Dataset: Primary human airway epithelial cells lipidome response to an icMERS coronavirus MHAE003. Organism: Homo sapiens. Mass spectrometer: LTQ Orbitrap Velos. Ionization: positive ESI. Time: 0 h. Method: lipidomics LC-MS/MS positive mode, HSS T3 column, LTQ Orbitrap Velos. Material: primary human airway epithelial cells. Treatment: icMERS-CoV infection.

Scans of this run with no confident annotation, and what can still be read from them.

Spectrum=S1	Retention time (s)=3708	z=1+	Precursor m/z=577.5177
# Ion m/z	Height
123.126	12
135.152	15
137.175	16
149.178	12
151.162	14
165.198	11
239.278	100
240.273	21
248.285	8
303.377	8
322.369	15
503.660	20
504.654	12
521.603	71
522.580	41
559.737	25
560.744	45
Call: Composition C37H69O4+; not identified further. This scan alone may not settle the call.

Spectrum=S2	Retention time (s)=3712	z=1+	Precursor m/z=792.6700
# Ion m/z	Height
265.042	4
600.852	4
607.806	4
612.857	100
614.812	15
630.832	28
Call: Composition C48H90NO7+; not identified further. This scan alone may not settle the call. Much of the strong signal is not assigned to this ion.

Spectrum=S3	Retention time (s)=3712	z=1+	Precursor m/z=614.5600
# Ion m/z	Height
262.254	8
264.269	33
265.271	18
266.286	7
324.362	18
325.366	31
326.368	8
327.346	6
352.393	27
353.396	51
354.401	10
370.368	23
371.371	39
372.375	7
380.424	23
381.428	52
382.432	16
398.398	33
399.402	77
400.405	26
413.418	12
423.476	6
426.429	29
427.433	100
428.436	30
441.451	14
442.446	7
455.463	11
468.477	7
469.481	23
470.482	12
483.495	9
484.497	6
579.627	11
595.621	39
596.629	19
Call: Tentative composition C37H74NO5+. The selected precursor is its M+2 isotope peak.

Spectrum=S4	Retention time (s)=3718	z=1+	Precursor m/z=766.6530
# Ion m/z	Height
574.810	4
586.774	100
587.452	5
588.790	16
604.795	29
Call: Composition C46H88NO7+; not identified further. This scan alone may not settle the call. Much of the strong signal is not assigned to this ion.

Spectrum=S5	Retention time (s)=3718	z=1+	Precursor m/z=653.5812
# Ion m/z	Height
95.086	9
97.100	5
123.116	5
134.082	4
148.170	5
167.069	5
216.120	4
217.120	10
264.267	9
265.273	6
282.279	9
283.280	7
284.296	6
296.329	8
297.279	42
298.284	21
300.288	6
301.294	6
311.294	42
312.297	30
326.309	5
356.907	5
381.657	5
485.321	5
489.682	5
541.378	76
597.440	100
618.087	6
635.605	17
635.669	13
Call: Low-mass fragments fit 123.116 C9H15+, 97.100 C7H13+, 95.086 C7H11+. Formula: undetermined. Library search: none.

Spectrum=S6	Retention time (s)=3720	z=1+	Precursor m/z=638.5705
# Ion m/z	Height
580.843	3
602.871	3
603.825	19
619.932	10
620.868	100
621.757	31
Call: Composition C39H76NO5+; not identified further. This scan alone may not settle the call. Much of the strong signal is not assigned to this ion.

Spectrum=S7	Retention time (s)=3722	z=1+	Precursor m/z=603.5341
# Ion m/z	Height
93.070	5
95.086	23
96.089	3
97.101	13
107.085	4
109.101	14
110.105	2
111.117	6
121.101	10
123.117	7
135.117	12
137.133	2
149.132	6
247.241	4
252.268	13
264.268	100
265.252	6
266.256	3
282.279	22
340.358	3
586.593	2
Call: Tentative composition C39H71O4+. This scan alone may not settle the call. Much of the strong signal is not assigned to this ion.

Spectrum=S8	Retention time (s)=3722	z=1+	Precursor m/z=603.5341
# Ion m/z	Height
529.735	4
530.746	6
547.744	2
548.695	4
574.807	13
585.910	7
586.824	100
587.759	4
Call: Composition C39H71O4+; not identified further. This scan alone may not settle the call. Much of the strong signal is not assigned to this ion.
